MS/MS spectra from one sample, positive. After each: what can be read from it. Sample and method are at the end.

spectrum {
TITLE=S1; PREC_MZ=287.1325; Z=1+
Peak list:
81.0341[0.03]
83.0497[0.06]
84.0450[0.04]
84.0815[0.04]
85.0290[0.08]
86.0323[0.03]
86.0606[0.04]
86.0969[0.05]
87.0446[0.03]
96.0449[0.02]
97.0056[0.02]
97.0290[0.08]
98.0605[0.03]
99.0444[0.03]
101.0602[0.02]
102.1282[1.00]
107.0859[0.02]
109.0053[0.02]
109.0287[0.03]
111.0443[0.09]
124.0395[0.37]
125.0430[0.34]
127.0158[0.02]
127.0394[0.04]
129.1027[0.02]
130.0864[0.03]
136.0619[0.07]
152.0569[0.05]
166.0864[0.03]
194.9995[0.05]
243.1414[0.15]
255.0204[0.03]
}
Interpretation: Fragments with one fitting formula: 111.0443 C6H7O2+, 97.0290 C5H5O2+, 85.0290 C4H5O2+. No confident formula. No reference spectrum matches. Retention time: 36 s.

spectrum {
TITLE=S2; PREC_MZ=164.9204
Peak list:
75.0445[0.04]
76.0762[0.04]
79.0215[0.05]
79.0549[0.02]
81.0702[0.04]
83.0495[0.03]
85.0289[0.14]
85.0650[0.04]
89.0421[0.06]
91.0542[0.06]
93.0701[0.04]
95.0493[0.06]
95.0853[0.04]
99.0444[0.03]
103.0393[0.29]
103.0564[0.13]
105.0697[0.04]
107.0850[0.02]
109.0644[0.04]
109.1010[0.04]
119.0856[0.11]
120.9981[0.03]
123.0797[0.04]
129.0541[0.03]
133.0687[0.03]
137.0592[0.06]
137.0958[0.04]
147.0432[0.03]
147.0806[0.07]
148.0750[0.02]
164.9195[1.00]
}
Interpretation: No confident formula. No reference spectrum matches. Retention time: 36 s.

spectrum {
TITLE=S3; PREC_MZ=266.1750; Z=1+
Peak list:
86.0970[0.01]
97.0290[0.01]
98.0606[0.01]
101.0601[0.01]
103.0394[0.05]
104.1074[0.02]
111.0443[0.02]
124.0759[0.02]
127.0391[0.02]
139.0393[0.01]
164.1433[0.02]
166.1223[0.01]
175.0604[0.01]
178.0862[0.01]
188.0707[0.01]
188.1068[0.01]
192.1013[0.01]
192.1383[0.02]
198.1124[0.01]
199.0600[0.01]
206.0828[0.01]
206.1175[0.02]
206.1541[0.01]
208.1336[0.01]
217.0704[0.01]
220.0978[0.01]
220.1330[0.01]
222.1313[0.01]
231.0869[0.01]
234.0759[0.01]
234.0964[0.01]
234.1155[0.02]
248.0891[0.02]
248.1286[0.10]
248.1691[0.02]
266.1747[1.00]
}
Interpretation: Precursor loses C2H6O to 220.1330, C2H4O2 to 206.1541, C5H8 to 198.1124. Ion formula probably C15H24NO3+. Retention time: 40 s.

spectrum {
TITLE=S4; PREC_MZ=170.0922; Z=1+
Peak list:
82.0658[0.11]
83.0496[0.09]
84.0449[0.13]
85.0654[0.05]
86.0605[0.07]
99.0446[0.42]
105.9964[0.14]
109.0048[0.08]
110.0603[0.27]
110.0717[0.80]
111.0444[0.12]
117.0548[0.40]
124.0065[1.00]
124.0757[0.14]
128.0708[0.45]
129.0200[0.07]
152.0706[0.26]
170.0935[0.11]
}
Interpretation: Precursor loses C2H4O2 to 110.0717. Assigned ions: 128.0708 C6H10NO2+, 111.0444 C6H7O2+, 110.0717 C5H8N3+, 110.0603 C6H8NO+, 99.0446 C5H7O2+, 84.0449 C4H6NO+. C7H12N3O2+; most likely C7H11N3O2 as [M+H]+. No structure assigned. Retention time: 35 s.
Chance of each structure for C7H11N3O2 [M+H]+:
Histidine methyl ester, COC(=O)C(N)Cc1c[nH]cn1 7%
CC(=O)OC(N)Cc1cnc[nH]1 (in silico) 5%
none of these 88%

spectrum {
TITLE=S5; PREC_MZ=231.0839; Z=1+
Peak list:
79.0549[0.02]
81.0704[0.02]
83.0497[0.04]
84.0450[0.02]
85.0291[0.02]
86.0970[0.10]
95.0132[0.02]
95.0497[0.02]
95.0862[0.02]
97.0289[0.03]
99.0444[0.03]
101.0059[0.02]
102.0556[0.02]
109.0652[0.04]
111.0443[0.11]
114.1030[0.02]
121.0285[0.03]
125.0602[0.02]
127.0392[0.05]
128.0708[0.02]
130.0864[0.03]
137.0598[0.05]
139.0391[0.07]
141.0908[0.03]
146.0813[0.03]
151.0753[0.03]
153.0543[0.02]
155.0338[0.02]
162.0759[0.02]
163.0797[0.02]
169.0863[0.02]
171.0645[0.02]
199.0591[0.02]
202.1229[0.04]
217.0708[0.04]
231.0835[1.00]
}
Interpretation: Precursor loses CH4O to 199.0591, C2H4O2 to 171.0645. Fragments with one fitting formula: 128.0708 C6H10NO2+, 95.0497 C6H7O+, 79.0549 C6H7+. No confident formula. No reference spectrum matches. Retention time: 39 s.

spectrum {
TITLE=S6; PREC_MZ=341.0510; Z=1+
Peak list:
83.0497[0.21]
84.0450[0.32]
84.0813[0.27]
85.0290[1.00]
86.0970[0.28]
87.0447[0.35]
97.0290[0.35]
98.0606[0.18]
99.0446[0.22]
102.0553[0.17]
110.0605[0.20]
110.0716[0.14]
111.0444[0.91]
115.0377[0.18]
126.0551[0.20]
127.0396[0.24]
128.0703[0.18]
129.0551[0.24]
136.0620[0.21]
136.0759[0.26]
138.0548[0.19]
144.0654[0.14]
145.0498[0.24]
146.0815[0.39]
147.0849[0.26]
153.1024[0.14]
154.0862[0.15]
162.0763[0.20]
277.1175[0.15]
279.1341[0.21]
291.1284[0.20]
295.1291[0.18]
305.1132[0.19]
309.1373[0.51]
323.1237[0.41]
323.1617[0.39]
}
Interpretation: Fragments with one fitting formula: 111.0444 C6H7O2+, 87.0447 C4H7O2+, 85.0290 C4H5O2+. No confident formula. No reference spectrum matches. Retention time: 37 s.

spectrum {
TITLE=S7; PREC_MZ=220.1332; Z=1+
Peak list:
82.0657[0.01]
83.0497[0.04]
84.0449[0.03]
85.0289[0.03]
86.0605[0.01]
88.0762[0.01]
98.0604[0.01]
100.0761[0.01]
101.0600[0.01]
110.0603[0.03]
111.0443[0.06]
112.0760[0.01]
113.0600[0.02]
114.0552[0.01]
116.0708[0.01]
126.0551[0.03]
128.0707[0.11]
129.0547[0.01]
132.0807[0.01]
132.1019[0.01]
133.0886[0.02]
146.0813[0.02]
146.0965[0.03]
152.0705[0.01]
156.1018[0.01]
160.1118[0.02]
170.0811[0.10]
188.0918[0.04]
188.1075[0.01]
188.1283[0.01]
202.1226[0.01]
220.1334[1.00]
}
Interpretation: Precursor loses CH4O to 188.1075, C2H4O2 to 160.1118, C5H8 to 152.0705. C13H18NO2+; most likely C13H17NO2 as [M+H]+. No structure assigned. Retention time: 39 s.

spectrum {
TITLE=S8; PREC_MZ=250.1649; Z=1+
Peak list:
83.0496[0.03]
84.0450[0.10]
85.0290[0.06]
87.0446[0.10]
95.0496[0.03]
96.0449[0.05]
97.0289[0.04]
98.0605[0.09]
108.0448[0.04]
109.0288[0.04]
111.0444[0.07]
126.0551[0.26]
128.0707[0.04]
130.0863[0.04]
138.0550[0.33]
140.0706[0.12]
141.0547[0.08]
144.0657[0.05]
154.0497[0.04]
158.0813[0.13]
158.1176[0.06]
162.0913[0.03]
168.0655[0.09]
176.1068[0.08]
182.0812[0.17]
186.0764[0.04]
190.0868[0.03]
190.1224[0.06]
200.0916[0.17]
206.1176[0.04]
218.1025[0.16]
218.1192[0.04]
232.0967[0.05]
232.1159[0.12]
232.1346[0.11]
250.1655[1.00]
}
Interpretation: Ion formula probably C11H24NO5+. The call may need more than this one scan. Retention time: 39 s.

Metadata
Source given for the study: environmental samples
Instrument: Q Exactive
Preparation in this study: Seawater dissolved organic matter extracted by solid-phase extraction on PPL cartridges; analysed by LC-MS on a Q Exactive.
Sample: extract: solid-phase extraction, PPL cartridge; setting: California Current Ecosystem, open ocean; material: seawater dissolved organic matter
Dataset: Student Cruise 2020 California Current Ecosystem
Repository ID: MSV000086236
